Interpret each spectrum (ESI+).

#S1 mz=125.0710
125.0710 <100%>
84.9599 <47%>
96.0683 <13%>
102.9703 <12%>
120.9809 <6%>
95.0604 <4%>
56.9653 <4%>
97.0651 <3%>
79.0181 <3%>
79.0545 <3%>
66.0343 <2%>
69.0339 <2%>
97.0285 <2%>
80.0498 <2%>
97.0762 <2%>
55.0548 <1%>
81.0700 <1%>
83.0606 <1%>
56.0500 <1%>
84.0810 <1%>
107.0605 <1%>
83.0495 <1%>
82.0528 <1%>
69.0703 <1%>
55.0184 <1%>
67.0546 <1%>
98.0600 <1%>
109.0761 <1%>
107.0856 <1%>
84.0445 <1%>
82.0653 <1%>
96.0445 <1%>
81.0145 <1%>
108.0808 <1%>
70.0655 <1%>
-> Tentative composition C6H9N2O+. This spectrum alone may not be enough to confirm it. Retention time: 0.6 min.

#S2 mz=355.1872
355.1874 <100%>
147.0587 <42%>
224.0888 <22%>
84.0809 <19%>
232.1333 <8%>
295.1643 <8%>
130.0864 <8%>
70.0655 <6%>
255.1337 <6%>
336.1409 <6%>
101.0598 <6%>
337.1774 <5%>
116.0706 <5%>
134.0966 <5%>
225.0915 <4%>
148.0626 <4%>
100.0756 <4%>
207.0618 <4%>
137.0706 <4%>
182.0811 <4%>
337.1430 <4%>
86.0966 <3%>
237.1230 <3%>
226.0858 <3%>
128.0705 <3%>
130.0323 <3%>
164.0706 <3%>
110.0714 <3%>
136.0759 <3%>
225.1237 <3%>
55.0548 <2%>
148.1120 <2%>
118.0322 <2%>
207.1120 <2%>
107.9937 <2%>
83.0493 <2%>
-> Mass differences fit H2O to 337.1774. By mass alone: 148.1120 C10H14N+, 134.0966 C9H12N+, 116.0706 C5H10NO2+, 86.0966 C5H12N+, 84.0809 C5H10N+, 70.0655 C4H8N+, 55.0548 C4H7+. Often a marker: 84.0809 (lysine or pipecolate immonium), 70.0655 (proline immonium); isomers are possible. Retention time: 0.6 min.

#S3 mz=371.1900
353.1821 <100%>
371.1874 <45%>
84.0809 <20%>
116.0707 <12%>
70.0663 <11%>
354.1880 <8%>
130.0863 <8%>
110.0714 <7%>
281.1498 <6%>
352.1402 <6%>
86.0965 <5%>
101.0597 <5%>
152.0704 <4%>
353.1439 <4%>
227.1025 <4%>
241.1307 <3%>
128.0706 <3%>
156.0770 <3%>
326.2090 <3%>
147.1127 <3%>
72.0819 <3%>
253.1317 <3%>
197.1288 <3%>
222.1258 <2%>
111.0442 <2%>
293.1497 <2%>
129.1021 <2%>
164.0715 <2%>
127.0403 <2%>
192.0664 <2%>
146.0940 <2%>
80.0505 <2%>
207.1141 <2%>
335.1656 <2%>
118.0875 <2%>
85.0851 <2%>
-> By mass alone: 116.0707 C5H10NO2+, 84.0809 C5H10N+, 70.0663 C4H8N+. Often a marker: 84.0809 (lysine or pipecolate immonium); isomers are possible. Tentative formulas, best first: C14H28N4NaO6+ 0.24; C16H27N4O6+ 0.14. Retention time: 0.7 min.

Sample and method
Acquired on: Q Exactive
Method: C18 positive ESI, Q Exactive
Run type: blank
Study: Amerindians UrbanizationGradient
Accession: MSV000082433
